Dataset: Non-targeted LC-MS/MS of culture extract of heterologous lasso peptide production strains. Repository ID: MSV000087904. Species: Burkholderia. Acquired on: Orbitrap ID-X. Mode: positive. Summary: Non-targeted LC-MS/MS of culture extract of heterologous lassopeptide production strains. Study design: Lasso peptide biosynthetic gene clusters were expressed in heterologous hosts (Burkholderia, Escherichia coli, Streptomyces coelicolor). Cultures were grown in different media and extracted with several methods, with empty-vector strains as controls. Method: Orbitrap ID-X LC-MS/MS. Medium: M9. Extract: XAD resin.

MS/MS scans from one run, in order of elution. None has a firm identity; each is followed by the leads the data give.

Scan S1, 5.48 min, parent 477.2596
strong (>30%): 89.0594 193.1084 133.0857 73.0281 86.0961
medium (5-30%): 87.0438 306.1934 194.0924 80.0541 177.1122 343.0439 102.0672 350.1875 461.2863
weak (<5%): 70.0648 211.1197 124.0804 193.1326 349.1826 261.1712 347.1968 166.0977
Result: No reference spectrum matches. Formula: undetermined. Low-mass fragments fit 89.0594 C4H9O2+, 87.0438 C4H7O2+, 86.0961 C5H12N+, 73.0281 C3H5O2+. Commonly read as 89.0594 (polyethylene glycol unit), 86.0961 (leucine or isoleucine immonium), though other structures fit.

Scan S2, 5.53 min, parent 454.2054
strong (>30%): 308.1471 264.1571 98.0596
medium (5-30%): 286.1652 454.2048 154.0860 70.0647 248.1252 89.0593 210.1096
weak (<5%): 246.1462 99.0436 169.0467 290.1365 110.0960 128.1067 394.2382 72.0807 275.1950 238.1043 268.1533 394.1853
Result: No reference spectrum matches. Formula candidates: C20H33NNaO9+ (94% of fragment height). Mass differences fit C6H10O4 to 308.1471. Low-mass fragments fit 154.0860 C8H12NO2+, 98.0596 C5H8NO+, 89.0593 C4H9O2+, 70.0647 C4H8N+.

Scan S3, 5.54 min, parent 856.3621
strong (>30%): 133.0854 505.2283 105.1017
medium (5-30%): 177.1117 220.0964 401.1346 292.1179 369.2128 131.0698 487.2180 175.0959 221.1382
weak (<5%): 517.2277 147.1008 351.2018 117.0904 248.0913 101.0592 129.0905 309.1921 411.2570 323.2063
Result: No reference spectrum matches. Formula: undetermined. Low-mass fragments fit 131.0698 C6H11O3+, 105.1017 C4H13N2O+.

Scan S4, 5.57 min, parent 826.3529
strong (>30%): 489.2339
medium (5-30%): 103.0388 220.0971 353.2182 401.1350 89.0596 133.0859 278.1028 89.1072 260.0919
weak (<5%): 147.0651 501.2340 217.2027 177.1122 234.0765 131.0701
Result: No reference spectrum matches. Formula: undetermined. Low-mass fragments fit 103.0388 C4H7O3+, 89.1072 C4H13N2+, 89.0596 C4H9O2+.

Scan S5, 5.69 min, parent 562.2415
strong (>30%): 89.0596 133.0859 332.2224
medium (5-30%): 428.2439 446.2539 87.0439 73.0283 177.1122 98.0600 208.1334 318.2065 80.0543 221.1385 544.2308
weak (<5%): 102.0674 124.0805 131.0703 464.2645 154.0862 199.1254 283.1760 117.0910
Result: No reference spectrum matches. Formula candidates: C30H37NNaO8+ (89% of fragment height). The first would be C30H37NO8 as [M+Na]+. Assuming C30H37NNaO8+: peaks explained: 544.2308 C30H35NNaO7+, 428.2439 C25H34NO5+, 332.2224 C20H30NO3+, 318.2065 C19H28NO3+, 208.1334 C12H18NO2+, 131.0703 C6H11O3+, 98.0600 C5H8NO+, 87.0439 C4H7O2+, 73.0283 C3H5O2+.

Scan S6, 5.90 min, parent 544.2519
strong (>30%): 544.2534 [precursor] 484.2323 [C27H34NO7+ (loss of H5NaO2)]
medium (5-30%): 89.0596 [C4H9O2+] 274.1424 466.2220 [C27H32NO6+ (loss of H7NaO3)] 334.1638 [C18H24NO5+] 98.0599 [C5H8NO+] 414.1909 [C23H28NO6+] 232.1315 [C12H19NNaO2+] 133.0859 87.0439 [C4H7O2+] 103.0388 [C4H7O3+] 302.1743 [C18H24NO3+] 252.1603 318.1687 208.1334 [C12H18NO2+] 526.2429 117.0545 [C5H9O3+] 378.1902 [C20H28NO6+] 101.0596 [C5H9O2+]
weak (<5%): 362.1957 [C20H28NO5+] 396.1786 [C21H27NNaO5+]
Result: Best ion formula, uncertain: C27H39NNaO9+. (p = 0.78)

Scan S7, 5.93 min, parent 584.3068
strong (>30%): 584.3070 [precursor] 552.2804 [C28H42NO10+ (loss of CH4O)] 98.0596 [C5H8NO+] 99.0436 [C5H7O2+] 492.2588 [C26H38NO8+ (loss of C3H8O3)] 89.0593 [C4H9O2+] 154.0858 [C8H12NO2+] 110.0959 [C7H12N+] 366.2273 [C20H32NO5+]
medium (5-30%): 268.1541 [C14H22NO4+] 208.1329 [C12H18NO2+] 334.2013 [C19H28NO4+] 128.1065 [C7H14NO+] 107.0850 [C8H11+] 322.2016 [C18H28NO4+] 153.0541 [C8H9O3+] 262.1801 [C16H24NO2+] 133.0855 95.0487 [C6H7O+] 136.0753 [C8H10NO+] 107.0486 [C7H7O+] 182.1537 [C11H20NO+]
Result: C29H46NO11+; most likely C29H45NO11 as [M+H]+. No structure assigned. (p = 0.84)

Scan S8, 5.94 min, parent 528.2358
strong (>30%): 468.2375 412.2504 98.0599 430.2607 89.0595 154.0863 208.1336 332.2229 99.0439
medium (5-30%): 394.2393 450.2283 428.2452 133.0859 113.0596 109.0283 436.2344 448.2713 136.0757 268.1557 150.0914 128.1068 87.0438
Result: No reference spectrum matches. Formula: undetermined. Low-mass fragments fit 154.0863 C8H12NO2+, 150.0914 C9H12NO+, 136.0757 C8H10NO+, 128.1068 C7H14NO+, 113.0596 C6H9O2+, 109.0283 C6H5O2+, 99.0439 C5H7O2+, 98.0599 C5H8NO+, 89.0595 C4H9O2+, 87.0438 C4H7O2+. Commonly read as 89.0595 (polyethylene glycol unit), though other structures fit.

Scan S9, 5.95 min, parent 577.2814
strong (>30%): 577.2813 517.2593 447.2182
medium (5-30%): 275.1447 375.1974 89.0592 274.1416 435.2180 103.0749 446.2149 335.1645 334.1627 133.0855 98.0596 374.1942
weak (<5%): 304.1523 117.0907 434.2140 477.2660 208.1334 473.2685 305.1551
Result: The ion is C28H43NNaO10+. What was isolated is the M+1 isotope of that ion.

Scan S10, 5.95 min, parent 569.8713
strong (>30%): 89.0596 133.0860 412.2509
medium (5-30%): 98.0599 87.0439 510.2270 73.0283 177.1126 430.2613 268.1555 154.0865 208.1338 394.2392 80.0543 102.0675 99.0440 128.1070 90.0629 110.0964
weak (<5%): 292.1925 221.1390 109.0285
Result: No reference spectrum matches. Formula: undetermined. Low-mass fragments fit 154.0865 C8H12NO2+, 128.1070 C7H14NO+, 110.0964 C7H12N+, 99.0440 C5H7O2+, 98.0599 C5H8NO+, 89.0596 C4H9O2+, 87.0439 C4H7O2+, 73.0283 C3H5O2+. Commonly read as 89.0596 (polyethylene glycol unit), though other structures fit.

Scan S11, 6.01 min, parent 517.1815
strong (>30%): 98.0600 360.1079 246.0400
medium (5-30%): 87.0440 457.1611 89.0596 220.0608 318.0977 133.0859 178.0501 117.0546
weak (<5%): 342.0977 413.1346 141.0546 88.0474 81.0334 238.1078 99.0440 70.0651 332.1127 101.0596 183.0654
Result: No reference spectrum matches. Formula candidates: C25H29N2O10+ (97% of fragment height). Low-mass fragments fit 117.0546 C5H9O3+, 98.0600 C5H8NO+, 89.0596 C4H9O2+, 87.0440 C4H7O2+. Commonly read as 89.0596 (polyethylene glycol unit), though other structures fit.

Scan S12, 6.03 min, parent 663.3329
strong (>30%): 663.3300 [precursor] 603.3094 [C27H44N6NaO8+ (loss of C2H4O2)]
medium (5-30%): 144.0474 288.0901 200.0736 533.2667
weak (<5%): 98.0597 [C5H8NO+] 208.1331 [C12H18NO2+] 268.1548 460.2690 128.1065 99.0437 318.2066 110.0959 111.0801 226.1435 154.0860 150.0911
Result: Best ion formula, uncertain: C29H48N6NaO10+. Another ion of the same compound would help confirm this. (p = 0.64)

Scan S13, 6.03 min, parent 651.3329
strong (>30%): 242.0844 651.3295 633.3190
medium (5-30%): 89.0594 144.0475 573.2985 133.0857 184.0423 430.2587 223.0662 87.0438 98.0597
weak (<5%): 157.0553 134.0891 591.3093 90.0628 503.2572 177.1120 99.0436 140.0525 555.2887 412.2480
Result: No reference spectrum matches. Formula: undetermined. Low-mass fragments fit 98.0597 C5H8NO+, 89.0594 C4H9O2+, 87.0438 C4H7O2+. Commonly read as 89.0594 (polyethylene glycol unit), though other structures fit.

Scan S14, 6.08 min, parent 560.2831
strong (>30%): 87.0436 [C4H7O2+]
medium (5-30%): 117.0541 [C5H9O3+] 560.2833 [precursor] 89.0592 [C4H9O2+] 101.0592 [C5H9O2+] 500.2622 [C26H39NNaO7+ (loss of C2H4O2)] 274.1417 [C14H21NNaO3+] 133.0855 131.0698 [C6H11O3+] 334.1628 [C16H25NNaO5+] 430.2209
weak (<5%): 103.0385 [C4H7O3+] 103.0749 147.1011 219.1227 177.1118 161.0804 73.0280
Result: C28H43NNaO9+; most likely C28H43NO9 as [M+Na]+. No structure assigned. A better scan would help confirm this. (p = 0.88)

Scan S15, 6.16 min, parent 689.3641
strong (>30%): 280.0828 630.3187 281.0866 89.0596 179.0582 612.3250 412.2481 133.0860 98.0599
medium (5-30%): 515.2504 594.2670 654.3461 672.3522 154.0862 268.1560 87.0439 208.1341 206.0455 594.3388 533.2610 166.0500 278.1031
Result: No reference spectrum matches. Formula: undetermined. Low-mass fragments fit 154.0862 C8H12NO2+, 98.0599 C5H8NO+, 89.0596 C4H9O2+, 87.0439 C4H7O2+. Commonly read as 89.0596 (polyethylene glycol unit), though other structures fit.

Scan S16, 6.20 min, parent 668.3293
strong (>30%): 590.2958 [C31H44NO10+ (loss of C2H6O3)]
medium (5-30%): 98.0599 [C5H8NO+] 572.2856 [C31H42NO9+ (loss of C2H8O4)] 208.1332 [C12H18NO2+] 154.0861 [C8H12NO2+] 608.3067 [C31H46NO11+ (loss of C2H4O2)] 554.2742 [C31H40NO8+] 268.1546 [C14H22NO4+] 110.0963 [C7H12N+] 128.1068 [C7H14NO+]
weak (<5%): 180.1382 [C11H18NO+] 89.0595 136.0756 145.1011 500.2631 159.1167 546.3065 150.0912 99.0438 536.2642 107.0854 650.3161
Result: Best ion formula, uncertain: C33H50NO13+. Another ion of the same compound would help confirm this. (p = 0.60)

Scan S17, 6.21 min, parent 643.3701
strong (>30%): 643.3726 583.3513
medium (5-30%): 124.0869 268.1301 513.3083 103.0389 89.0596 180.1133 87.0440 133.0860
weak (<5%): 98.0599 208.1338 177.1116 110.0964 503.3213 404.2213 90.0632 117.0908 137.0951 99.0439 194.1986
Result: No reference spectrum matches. Formula: undetermined. Low-mass fragments fit 124.0869 C6H10N3+, 103.0389 C4H7O3+, 89.0596 C4H9O2+, 87.0440 C4H7O2+. Commonly read as 89.0596 (polyethylene glycol unit), though other structures fit.

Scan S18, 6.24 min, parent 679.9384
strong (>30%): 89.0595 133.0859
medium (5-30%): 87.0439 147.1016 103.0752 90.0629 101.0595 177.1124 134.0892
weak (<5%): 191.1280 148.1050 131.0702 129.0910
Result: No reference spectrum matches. Formula: undetermined. Low-mass fragments fit 147.1016 C7H15O3+, 103.0752 C5H11O2+, 101.0595 C5H9O2+, 89.0595 C4H9O2+, 87.0439 C4H7O2+. Commonly read as 89.0595 (polyethylene glycol unit), though other structures fit.

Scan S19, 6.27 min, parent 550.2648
strong (>30%): 318.2061 [C19H28NO3+] 446.2535 [C25H36NO6+] 98.0595 [C5H8NO+] 428.2435 [C25H34NO5+] 208.1327 [C12H18NO2+] 410.2327 [C25H32NO4+] 154.0857 [C8H12NO2+]
medium (5-30%): 89.0592 [C4H9O2+] 319.2136 [C19H29NO3+•] 330.2058 [C20H28NO3+] 136.0751 [C8H10NO+] 99.0434 [C5H7O2+] 268.1536 [C14H22NO4+] 145.1007 [C11H13+] 128.1063 [C7H14NO+] 320.2224 [C19H30NO3+] 490.2442 [C26H36NO8+ (loss of C2H4O2)] 87.0434 [C4H7O2+] 159.1160 [C12H15+] 133.0851 150.0906 [C9H12NO+] 197.1318 [C15H17+]
Result: Best ion formula, uncertain: C28H40NO10+. (p = 0.81)

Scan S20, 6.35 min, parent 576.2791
strong (>30%): 576.2778 [precursor] 446.2149 [C22H33NNaO7+] 516.2563 [C26H39NNaO8+ (loss of C2H4O2)] 89.0593 [C4H9O2+] 354.2036 [C20H29NNaO3+] 133.0855
medium (5-30%): 414.2253 [C22H33NNaO5+] 87.0437 [C4H7O2+] 185.0419 [C6H10NaO5+] 177.1118 [C8H17O4+] 98.0596 [C5H8NO+] 73.0281 [C3H5O2+] 494.2728 [C24H41NNaO8+ (loss of C4H2O2)] 284.1621 [C16H23NNaO2+]
weak (<5%): 103.0384 [C4H7O3+] 332.2222 [C20H30NO3+] 454.2553 [C25H37NNaO5+] 344.1836 [C18H27NNaO4+] 80.0540 154.0858 419.2047 384.2122
Result: Best ion formula, uncertain: C28H43NNaO10+. Another ion of the same compound would help confirm this. (p = 0.66)

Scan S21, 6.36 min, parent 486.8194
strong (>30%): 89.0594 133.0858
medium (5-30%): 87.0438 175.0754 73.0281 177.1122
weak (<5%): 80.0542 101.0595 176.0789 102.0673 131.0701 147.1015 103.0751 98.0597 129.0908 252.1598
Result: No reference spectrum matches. Formula: undetermined. Low-mass fragments fit 89.0594 C4H9O2+, 87.0438 C4H7O2+, 73.0281 C3H5O2+. Commonly read as 89.0594 (polyethylene glycol unit), though other structures fit.

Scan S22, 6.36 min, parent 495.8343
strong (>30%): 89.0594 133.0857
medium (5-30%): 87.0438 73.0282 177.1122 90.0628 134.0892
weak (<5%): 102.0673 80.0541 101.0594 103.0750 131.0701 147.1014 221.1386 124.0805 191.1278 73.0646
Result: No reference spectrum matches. Formula: undetermined. Low-mass fragments fit 89.0594 C4H9O2+, 87.0438 C4H7O2+, 73.0282 C3H5O2+. Commonly read as 89.0594 (polyethylene glycol unit), though other structures fit.
